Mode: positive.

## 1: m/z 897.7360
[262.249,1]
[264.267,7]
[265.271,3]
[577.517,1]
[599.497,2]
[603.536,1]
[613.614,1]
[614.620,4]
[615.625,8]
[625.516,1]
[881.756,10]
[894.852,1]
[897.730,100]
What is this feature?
Best ion formula, uncertain: C55H102KO6+. This ion alone may not settle the call. Elutes at 10.6 min.

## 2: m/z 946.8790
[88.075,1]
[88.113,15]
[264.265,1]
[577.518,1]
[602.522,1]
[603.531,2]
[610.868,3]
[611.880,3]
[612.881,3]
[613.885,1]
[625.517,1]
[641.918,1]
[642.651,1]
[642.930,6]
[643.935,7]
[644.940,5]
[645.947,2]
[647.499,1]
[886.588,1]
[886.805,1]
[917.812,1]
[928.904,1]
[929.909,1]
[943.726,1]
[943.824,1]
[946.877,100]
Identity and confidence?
Best ion formula, uncertain: C60H116NO6+. A better scan would help confirm this. Elutes at 10.6 min.

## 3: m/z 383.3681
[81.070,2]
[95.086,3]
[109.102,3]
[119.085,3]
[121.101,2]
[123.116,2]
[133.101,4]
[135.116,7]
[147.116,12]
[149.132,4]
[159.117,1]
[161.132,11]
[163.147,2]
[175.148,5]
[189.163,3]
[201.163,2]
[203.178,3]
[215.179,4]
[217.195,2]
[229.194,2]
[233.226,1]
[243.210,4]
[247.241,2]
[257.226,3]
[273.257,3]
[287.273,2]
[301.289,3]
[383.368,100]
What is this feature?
Composition C28H47+; not identified further. Likely class: Steroids and steroid derivatives. Estimated probability 1.00. Elutes at 10.8 min.
Ranked candidates: Campesterol, CC(C)C(C)CCC(C)C1CCC2C3CC=C4CC(O)CCC4(C)C3CCC12C as [M+H-H2O]+ 0.30 | 6alpha-hydroxycampestanol, CC(C)C(C)CCC(C)C1CCC2C3CC(O)C4CC(O)CCC4(C)C3CCC12C as [M+H-2H2O]+ 0.04 | something else 0.66
Annotated peaks: 383.368 precursor | 301.289 C22H37+ | 287.273 C21H35+ | 273.257 C20H33+ | 257.226 C19H29+ | 247.241 C18H31+ | 243.210 C18H27+ | 233.226 C17H29+ | 229.194 C17H25+ | 217.195 C16H25+ | 215.179 C16H23+ | 203.178 C15H23+ | 201.163 C15H21+ | 189.163 C14H21+ | 175.148 C13H19+ | 163.147 C12H19+ | 161.132 C12H17+ | 159.117 C12H15+ | 149.132 C11H17+ | 147.116 C11H15+ | 135.116 C10H15+ | 133.101 C10H13+ | 123.116 C9H15+ | 121.101 C9H13+ | 119.085 C9H11+ | 109.102 C8H13+ | 95.086 C7H11+ | 81.070 C6H9+

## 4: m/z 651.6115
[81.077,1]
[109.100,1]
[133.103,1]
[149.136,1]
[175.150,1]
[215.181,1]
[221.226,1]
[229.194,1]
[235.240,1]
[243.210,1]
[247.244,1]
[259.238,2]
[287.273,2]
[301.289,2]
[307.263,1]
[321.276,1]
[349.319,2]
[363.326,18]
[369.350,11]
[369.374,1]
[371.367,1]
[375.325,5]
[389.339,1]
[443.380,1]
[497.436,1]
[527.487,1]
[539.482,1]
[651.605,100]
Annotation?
A weak lead: CE 18:1, C45H78O2, [M+H]+. Estimated probability 0.57. Elutes at 10.9 min.
Annotated peaks: 651.605 precursor | 539.482 C37H63O2+ | 497.436 C34H57O2+ | 389.339 C26H45O2+ | 375.325 C25H43O2+ | 371.367 C27H47+ | 369.374 C24H49O2+ | 369.350 C27H45+ | 363.326 C24H43O2+ | 321.276 C21H37O2+ | 307.263 C20H35O2+ | 301.289 C22H37+ | 287.273 C21H35+ | 243.210 C18H27+ | 235.240 C17H31+ | 229.194 C17H25+ | 221.226 C16H29+ | 215.181 C16H23+ | 109.100 C8H13+

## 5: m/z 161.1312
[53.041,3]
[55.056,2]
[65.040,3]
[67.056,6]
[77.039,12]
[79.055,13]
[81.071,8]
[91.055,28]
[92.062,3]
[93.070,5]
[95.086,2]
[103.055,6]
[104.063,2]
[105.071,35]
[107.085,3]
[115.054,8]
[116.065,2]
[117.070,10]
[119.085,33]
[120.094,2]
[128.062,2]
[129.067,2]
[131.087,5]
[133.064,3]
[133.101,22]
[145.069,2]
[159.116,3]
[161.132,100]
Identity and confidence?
Best ion formula, uncertain: C12H17+. Estimated probability 0.87. Elutes at 10.9 min.
Annotated peaks: 161.132 precursor | 133.101 C10H13+ | 119.085 C9H11+ | 117.070 C9H9+ | 107.085 C8H11+ | 105.071 C8H9+ | 103.055 C8H7+ | 95.086 C7H11+ | 93.070 C7H9+ | 91.055 C7H7+ | 81.071 C6H9+ | 79.055 C6H7+ | 77.039 C6H5+

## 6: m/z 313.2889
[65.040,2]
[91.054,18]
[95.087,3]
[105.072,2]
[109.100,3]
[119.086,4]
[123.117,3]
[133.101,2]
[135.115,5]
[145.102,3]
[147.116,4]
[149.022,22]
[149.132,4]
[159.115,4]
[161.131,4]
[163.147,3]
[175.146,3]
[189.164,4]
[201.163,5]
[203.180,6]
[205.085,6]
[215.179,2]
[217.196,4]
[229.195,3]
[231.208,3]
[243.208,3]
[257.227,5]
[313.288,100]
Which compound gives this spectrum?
Losses from the precursor: C4H8 to 257.227. Small ions: 149.132 C11H17+, 147.116 C11H15+, 145.102 C11H13+, 133.101 C10H13+, 123.117 C9H15+, 119.086 C9H11+, 91.054 C7H7+, 65.040 C5H5+. Often a marker: 91.054 (benzyl or tropylium); isomers are possible. No formula scored well. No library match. Elutes at 11.0 min.

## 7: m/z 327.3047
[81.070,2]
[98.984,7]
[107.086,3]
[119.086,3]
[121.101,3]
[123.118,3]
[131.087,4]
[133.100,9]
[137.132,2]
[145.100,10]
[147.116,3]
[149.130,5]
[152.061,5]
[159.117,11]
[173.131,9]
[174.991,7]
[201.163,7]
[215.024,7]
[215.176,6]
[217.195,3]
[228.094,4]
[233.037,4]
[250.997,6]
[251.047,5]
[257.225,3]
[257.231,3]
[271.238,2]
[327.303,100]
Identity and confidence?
Small ions: 159.117 C12H15+, 121.101 C9H13+, 119.086 C9H11+, 107.086 C8H11+, 81.070 C6H9+. Candidate ion formulas, none certain: C24H39+, score 0.43. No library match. Elutes at 11.0 min.

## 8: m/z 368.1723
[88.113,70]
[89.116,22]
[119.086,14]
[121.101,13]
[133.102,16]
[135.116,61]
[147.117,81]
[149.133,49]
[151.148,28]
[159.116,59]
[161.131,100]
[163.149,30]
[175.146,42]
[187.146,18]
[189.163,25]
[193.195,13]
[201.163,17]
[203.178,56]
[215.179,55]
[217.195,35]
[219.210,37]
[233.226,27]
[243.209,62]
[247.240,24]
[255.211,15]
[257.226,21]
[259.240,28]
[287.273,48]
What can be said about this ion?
Small ions: 163.149 C12H19+, 151.148 C11H19+, 149.133 C11H17+, 147.117 C11H15+, 135.116 C10H15+, 133.102 C10H13+, 121.101 C9H13+, 119.086 C9H11+, 88.113 C5H14N+. Candidate ion formulas, none certain: C18H26NO7+, score 0.40. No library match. Elutes at 11.0 min.

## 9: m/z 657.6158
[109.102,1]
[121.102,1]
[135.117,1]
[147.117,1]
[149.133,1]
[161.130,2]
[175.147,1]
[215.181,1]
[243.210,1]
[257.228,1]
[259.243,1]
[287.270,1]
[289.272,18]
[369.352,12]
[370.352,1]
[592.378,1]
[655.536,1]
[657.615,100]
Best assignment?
Small ions: 147.117 C11H15+, 135.117 C10H15+. Candidate ion formulas, none certain: C44H81O3+, score 0.35. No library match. Elutes at 11.0 min.

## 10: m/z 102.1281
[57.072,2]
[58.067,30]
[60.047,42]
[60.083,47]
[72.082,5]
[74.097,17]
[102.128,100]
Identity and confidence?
Best ion formula, uncertain: C6H16N+. Some main peaks are unassigned, so the spectrum may be mixed. Elutes at 11.6 min.

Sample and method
Organism or sample type: Homo sapiens
Preparation in this study: Serum lipid extraction.
Sample: clinical group: secondary progressive multiple sclerosis; material: serum; method: LC-QTOF positive mode
Study: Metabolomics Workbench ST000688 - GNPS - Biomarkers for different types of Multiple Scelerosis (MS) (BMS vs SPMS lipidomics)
